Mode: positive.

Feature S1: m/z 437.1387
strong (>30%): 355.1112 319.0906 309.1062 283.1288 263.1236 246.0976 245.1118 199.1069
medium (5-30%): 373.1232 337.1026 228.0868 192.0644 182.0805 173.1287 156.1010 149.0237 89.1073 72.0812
Tentatively Rhizoferrin, O=C(O)CC(O)(CC(=O)NCCCCNC(=O)CC(O)(CC(=O)O)C(=O)O)C(=O)O (C16H24N2O12, [M+H]+). (p = 0.53). tR 3.3 min.
Chance of each structure for C16H24N2O12 [M+H]+: Rhizoferrin, O=C(O)CC(O)(CC(=O)NCCCCNC(=O)CC(O)(CC(=O)O)C(=O)O)C(=O)O: 0.53; O=C(CC(O)C(C(=O)O)C(=O)O)NCCCCNC(=O)CC(O)C(C(=O)O)C(=O)O: 0.10; other: 0.37
Peak assignments: 72.0812 = C4H10N+; 89.1073 = C4H13N2+; 149.0237 = C8H5O3+; 156.1010 = C8H14NO2+; 173.1287 = C8H17N2O2+; 182.0805 = C9H12NO3+; 192.0644 = C10H10NO3+; 199.1069 = C9H15N2O3+; 228.0868 = C10H14NO5+; 245.1118 = C10H17N2O5+; 246.0976 = C10H16NO6+; 263.1236 = C10H19N2O6+; 283.1288 = C13H19N2O5+; 309.1062 = C14H17N2O6+; 319.0906 = C15H15N2O6+; 337.1026 = C15H17N2O7+; 373.1232 = C15H21N2O9+ loss of CH2O2 + H2O

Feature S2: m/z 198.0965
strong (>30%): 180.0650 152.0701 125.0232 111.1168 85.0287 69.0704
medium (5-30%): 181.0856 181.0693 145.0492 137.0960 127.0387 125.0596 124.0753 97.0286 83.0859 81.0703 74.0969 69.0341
Ion C6H16NO6+, likely [M+NH4]+ of C6H12O6; structure open. Much of the strong signal is not assigned to this ion. tR 3.3 min.

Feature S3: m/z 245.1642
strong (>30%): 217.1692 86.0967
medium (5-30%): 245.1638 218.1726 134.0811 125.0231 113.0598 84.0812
Losses from the precursor: CO to 217.1692. Candidate ion formulas, none certain: C15H21N2O+ (score 0.60, explains 49%). If right, neutral C15H20N2O, [M+H]+. Under C15H21N2O+: fragments: 217.1692 C14H21N2+, 86.0967 C5H12N+, 84.0812 C5H10N+. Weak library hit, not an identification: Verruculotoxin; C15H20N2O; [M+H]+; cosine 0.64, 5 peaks. tR 3.4 min.

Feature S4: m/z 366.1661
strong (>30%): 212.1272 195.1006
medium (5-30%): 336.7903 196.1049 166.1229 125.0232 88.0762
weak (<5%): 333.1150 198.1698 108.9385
By mass alone: 166.1229 C10H16NO+, 125.0232 C6H5O3+, 88.0762 C4H10NO+. Candidate ion formulas, none certain: C15H29NO7P+ (score 0.12, explains 70%). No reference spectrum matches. tR 3.5 min.

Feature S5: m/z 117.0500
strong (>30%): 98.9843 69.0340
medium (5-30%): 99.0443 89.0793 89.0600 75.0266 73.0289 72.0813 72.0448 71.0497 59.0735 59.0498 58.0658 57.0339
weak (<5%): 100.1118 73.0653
By mass alone: 58.0658 C3H8N+. Formula: undetermined. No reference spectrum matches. tR 3.6 min.

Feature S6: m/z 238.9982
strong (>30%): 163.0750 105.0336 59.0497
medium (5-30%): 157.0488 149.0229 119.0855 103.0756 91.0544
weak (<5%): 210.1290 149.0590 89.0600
By mass alone: 59.0497 C3H7O+. Formula: undetermined. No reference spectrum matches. tR 3.7 min.

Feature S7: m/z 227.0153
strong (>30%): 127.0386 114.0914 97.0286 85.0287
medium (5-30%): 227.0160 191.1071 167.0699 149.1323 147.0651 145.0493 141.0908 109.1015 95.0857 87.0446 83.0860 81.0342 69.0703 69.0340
By mass alone: 127.0386 C6H7O3+, 97.0286 C5H5O2+, 87.0446 C4H7O2+, 85.0287 C4H5O2+, 69.0340 C4H5O+. Formula: undetermined. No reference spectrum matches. tR 3.8 min.

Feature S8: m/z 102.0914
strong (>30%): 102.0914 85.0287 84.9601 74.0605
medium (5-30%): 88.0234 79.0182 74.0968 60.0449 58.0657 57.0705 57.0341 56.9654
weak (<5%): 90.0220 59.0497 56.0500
Ion formula C5H12NO+; adduct and structure open. tR 4.0 min.

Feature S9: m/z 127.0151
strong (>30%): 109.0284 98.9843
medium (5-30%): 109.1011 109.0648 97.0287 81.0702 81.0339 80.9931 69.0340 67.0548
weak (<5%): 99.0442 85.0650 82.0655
Likely Ethyl dihydrogen phosphate, CCOP(=O)(O)O (C2H7O4P, [M+H]+). tR 4.1 min.

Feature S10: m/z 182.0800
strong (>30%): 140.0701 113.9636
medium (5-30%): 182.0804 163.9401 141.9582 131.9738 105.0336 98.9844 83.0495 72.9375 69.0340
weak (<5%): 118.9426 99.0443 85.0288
Ion C9H12NO3+, likely [M+H]+ of C9H11NO3; structure open. (p = 0.88). tR 4.2 min.
Peak assignments: 69.0340 = C4H5O+; 83.0495 = C5H7O+ loss of C4H5NO2; 85.0288 = C4H5O2+ loss of C5H7NO; 99.0443 = C5H7O2+ loss of C4H5NO; 105.0336 = C7H5O+ loss of C2H7NO2; 140.0701 = C7H10NO2+ loss of C2H2O; 182.0804 = C9H12NO3+ precursor

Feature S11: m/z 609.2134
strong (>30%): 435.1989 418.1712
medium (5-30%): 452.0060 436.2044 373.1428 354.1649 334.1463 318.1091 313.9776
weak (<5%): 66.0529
Best ion formula, uncertain: C27H38NaO14+. (p = 0.57). tR 4.2 min.
Peak assignments: 318.1091 = C17H18O6+•; 373.1428 = C24H21O4+

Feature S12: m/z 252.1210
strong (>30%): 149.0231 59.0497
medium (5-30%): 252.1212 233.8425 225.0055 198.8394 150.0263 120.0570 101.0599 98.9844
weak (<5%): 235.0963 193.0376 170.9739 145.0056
Best ion formula, uncertain: C13H18NO4+. The call may need more than this one scan. (p = 0.62). tR 4.4 min.
Peak assignments: 59.0497 = C3H7O+; 101.0599 = C5H9O2+; 120.0570 = C8H8O+•; 149.0231 = C8H5O3+; 235.0963 = C13H15O4+ loss of NH3; 252.1212 = C13H18NO4+ precursor

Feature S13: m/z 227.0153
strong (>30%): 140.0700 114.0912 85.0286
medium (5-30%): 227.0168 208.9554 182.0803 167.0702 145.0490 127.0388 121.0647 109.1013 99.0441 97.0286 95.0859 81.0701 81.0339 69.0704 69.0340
By mass alone: 127.0388 C6H7O3+, 99.0441 C5H7O2+, 97.0286 C5H5O2+, 85.0286 C4H5O2+, 69.0340 C4H5O+. Formula: undetermined. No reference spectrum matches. tR 4.6 min.

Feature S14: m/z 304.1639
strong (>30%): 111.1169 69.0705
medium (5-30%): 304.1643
By mass alone: 111.1169 C8H15+, 69.0705 C5H9+. Candidate ion formulas, none certain: C12H28NNaO4P+ (score 0.11, explains 78%). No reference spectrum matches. tR 4.6 min.

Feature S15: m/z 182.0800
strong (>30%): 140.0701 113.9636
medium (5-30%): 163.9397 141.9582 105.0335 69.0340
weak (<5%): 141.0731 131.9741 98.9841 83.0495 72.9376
Ion C9H12NO3+, likely [M+H]+ of C9H11NO3; structure open. (p = 0.89). tR 4.6 min.
Peak assignments: 69.0340 = C4H5O+; 83.0495 = C5H7O+ loss of C4H5NO2; 105.0335 = C7H5O+ loss of C2H7NO2; 140.0701 = C7H10NO2+ loss of C2H2O

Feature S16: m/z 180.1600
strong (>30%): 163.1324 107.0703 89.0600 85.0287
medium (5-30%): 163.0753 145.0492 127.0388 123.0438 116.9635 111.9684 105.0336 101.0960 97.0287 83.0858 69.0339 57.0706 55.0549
By mass alone: 163.1324 C8H19O3+, 107.0703 C4H11O3+. Formula: undetermined. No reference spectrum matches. tR 4.7 min.

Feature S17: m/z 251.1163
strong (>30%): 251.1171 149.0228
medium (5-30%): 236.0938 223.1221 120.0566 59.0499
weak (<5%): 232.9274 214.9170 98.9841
Best ion formula, uncertain: C16H15N2O+. Another ion of the same compound would help confirm this. tR 5.1 min.

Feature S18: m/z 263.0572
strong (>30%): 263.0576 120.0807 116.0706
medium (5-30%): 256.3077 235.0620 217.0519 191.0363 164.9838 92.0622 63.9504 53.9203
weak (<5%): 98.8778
Losses from the precursor: CO to 235.0620, CH2O2 to 217.0519. Candidate ion formulas, none certain: C13H12ClN2O2+ (score 0.88, explains 67%); C12H12N2O3P+ (score 0.10, explains 74%). If right, neutral C13H11ClN2O2, [M+H]+. Under C13H12ClN2O2+: fragments: 235.0620 C12H12ClN2O+, 217.0519 C12H10ClN2+, 191.0363 C10H8ClN2+, 120.0807 C8H10N+. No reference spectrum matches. tR 5.2 min.

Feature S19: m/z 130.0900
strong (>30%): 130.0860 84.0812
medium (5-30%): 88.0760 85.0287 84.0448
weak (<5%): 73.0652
Formula: undetermined. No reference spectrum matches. tR 5.7 min.

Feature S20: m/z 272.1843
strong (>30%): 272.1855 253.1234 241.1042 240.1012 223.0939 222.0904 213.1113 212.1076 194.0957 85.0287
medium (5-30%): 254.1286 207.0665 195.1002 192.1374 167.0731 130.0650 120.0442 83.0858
Best ion formula, uncertain: C14H26NO4+. Much of the strong signal is not assigned to this ion. tR 5.7 min.

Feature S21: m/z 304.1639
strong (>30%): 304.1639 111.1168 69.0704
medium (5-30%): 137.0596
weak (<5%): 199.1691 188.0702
By mass alone: 111.1168 C8H15+, 69.0704 C5H9+. Candidate ion formulas, none certain: C12H28NNaO4P+ (score 0.11, explains 75%). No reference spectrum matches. tR 5.7 min.

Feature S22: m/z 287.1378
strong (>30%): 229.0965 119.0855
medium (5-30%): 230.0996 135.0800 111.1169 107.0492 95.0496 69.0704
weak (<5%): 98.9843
Best ion formula, uncertain: C16H19N2O3+. Another ion of the same compound would help confirm this. (p = 0.61). tR 6.3 min.
Peak assignments: 69.0704 = C5H9+; 95.0496 = C6H7O+; 107.0492 = C7H7O+; 111.1169 = C8H15+; 119.0855 = C9H11+; 135.0800 = C9H11O+; 229.0965 = C13H13N2O2+ loss of C3H6O

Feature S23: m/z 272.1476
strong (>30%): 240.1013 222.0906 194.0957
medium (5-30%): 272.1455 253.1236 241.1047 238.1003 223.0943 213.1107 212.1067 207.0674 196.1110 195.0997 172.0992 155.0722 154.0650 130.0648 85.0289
By mass alone: 130.0648 C9H8N+. Formula: undetermined. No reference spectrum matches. tR 6.4 min.

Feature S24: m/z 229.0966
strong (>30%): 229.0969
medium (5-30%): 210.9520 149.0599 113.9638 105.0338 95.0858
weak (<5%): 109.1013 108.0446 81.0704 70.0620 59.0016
By mass alone: 109.1013 C8H13+, 108.0446 C6H6NO+, 95.0858 C7H11+, 81.0704 C6H9+. Formula: undetermined. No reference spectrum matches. tR 6.4 min.

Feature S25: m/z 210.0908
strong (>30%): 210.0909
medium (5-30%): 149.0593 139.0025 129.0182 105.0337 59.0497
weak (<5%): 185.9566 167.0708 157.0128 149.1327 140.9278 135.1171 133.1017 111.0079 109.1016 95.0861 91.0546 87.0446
By mass alone: 167.0708 C9H11O3+, 135.1171 C10H15+, 133.1017 C10H13+, 95.0861 C7H11+, 91.0546 C7H7+, 87.0446 C4H7O2+, 59.0497 C3H7O+. Formula: undetermined. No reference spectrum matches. tR 6.8 min.

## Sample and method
The study covers: Bacteria, Fungi
Mass spectrometer: Q Exactive Plus
Study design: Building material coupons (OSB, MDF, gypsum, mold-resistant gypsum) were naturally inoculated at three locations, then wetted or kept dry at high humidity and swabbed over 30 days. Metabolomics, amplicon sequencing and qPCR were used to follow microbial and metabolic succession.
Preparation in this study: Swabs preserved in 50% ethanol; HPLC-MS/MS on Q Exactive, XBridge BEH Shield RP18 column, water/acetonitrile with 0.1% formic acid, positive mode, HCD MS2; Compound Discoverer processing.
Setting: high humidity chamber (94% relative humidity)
Material: building material coupon swab
Dataset: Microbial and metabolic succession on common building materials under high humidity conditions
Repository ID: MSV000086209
